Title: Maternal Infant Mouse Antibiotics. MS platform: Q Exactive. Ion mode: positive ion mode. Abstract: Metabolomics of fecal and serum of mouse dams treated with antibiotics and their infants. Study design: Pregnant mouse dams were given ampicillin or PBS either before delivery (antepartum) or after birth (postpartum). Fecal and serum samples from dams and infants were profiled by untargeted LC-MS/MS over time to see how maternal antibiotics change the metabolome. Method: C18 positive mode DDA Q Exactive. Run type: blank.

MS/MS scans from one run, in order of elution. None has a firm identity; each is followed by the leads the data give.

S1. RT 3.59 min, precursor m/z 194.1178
58.0657	171	C3H8N+
89.0597	71
126.9721	50
131.9511	41
135.0441	500	C8H7O2+ (loss of C3H9N)
135.1169	125	C10H15+ (loss of CHNO2)
137.0962	48	C9H13O+ (loss of C2H3NO)
149.9617	56
172.9775	61
194.1177	999	C11H16NO2+ precursor
-> Best ion formula, uncertain: C11H16NO2+.
Chance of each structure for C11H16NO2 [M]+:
0.36 (3-carboxyphenyl)methyl-trimethylazanium, C[N+](C)(C)Cc1cccc(C(=O)O)c1
0.05 (4-carboxyphenyl)methyl-trimethylazanium, C[N+](C)(C)Cc1ccc(C(=O)O)cc1
0.59 something else

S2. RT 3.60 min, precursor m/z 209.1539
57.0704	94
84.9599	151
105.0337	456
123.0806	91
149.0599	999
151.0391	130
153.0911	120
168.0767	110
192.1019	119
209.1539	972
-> Ion formula C13H21O2+; adduct and structure open. A better scan would help confirm this.

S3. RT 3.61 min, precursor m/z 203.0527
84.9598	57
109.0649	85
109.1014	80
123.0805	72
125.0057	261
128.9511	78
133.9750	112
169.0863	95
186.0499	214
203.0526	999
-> Ion formula C12H11OS+; adduct and structure open. A better scan would help confirm this.

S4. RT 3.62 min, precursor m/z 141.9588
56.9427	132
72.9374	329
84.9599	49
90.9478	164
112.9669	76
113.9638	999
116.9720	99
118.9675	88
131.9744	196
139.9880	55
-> Reads as inorganic or metal-containing ion.

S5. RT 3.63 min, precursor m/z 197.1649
58.0657	192	C3H8N+
62.9822	145
95.0856	272	C7H11+
113.0712	111	C5H9N2O+ (loss of C6H12)
126.9556	133
137.0963	129	C9H13O+ (loss of C2H8N2)
137.1326	225	C10H17+ (loss of CH4N2O)
154.1593	424	C10H20N+ (loss of HNCO)
155.9744	138
197.1649	999	C11H21N2O+ precursor
-> Best ion formula, uncertain: C11H21N2O+.
Chance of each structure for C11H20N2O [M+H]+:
0.14 [3-(aminomethyl)-3,5,5-trimethylcyclohexyl] cyanate, CC1(C)CC(OC#N)CC(C)(CN)C1
0.03 7,8,9-trimethyl-1-oxa-3-azaspiro[4.5]dec-2-en-2-amine, CC1CC2(CN=C(N)O2)CC(C)C1C
0.83 something else

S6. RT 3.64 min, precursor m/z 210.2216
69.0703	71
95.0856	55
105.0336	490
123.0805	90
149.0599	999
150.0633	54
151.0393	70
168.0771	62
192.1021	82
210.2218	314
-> Best ion formula, uncertain: C14H28N+. Another ion of the same compound would help confirm this. Much of the strong signal is not assigned to this ion.

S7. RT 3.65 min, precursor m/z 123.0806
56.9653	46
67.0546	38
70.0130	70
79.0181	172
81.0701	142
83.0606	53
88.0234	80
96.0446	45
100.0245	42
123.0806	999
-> Likely formula C8H10O ([M+H]+, ion C8H11O+).

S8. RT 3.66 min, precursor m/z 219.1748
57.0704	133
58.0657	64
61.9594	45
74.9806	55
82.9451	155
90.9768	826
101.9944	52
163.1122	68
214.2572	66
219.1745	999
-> Best ion formula, uncertain: C15H23O+.

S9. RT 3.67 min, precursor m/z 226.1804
81.0701	265	C6H9+
90.9767	999
114.9564	245
117.9798	234
143.9592	220
149.1327	214	C11H17+ (loss of C2H7NO2)
161.9697	386
180.1749	385	C12H22N+ (loss of CH2O2)
209.1539	382	C13H21O2+ (loss of NH3)
226.1803	512	C13H24NO2+ precursor
-> Ion formula C13H24NO2+; adduct and structure open. A better scan would help confirm this.

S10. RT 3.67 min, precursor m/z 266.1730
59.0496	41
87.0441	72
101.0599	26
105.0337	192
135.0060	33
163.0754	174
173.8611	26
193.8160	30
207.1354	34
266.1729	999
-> Low-mass fragments fit 101.0599 C5H9O2+, 87.0441 C4H7O2+, 59.0496 C3H7O+.

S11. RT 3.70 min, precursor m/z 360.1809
105.0336	358	C7H5O+
106.0370	31
141.0909	26
163.0755	999	C10H11O2+
164.0788	105
-> Tentatively Di(propylene glycol) dibenzoate, CC(COCC(C)OC(=O)c1ccccc1)OC(=O)c1ccccc1 (C20H22O5, [M+NH4]+). Likely class: Benzene and substituted derivatives.
Chance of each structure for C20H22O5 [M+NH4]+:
0.63 Di(propylene glycol) dibenzoate, CC(COCC(C)OC(=O)c1ccccc1)OC(=O)c1ccccc1
0.14 2-(2-benzoyloxypropoxy)propyl benzoate, CC(COC(=O)c1ccccc1)OCC(C)OC(=O)c1ccccc1
0.06 2-(1-benzoyloxypropan-2-yloxy)propyl benzoate, CC(COC(=O)c1ccccc1)OC(C)COC(=O)c1ccccc1
0.04 3-(3-benzoyloxypropoxy)propyl benzoate, O=C(OCCCOCCCOC(=O)c1ccccc1)c1ccccc1
0.13 something else

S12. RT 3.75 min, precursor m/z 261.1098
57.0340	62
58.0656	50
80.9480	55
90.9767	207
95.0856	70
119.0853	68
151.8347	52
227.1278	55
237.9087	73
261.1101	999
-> Ion formula C13H18NaO4+; adduct and structure open. Another ion of the same compound would help confirm this.

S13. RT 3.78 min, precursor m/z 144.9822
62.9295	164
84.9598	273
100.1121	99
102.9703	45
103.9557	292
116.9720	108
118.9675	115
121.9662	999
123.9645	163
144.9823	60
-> Reads as inorganic or metal-containing ion.

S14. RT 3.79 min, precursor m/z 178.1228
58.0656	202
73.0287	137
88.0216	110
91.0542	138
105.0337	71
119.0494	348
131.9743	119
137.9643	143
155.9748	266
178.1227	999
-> Ion formula C11H16NO+; adduct and structure open. A better scan would help confirm this.

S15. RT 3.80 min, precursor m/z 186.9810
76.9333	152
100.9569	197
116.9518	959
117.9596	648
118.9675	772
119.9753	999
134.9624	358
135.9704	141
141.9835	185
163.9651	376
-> Reads as inorganic or metal-containing ion.
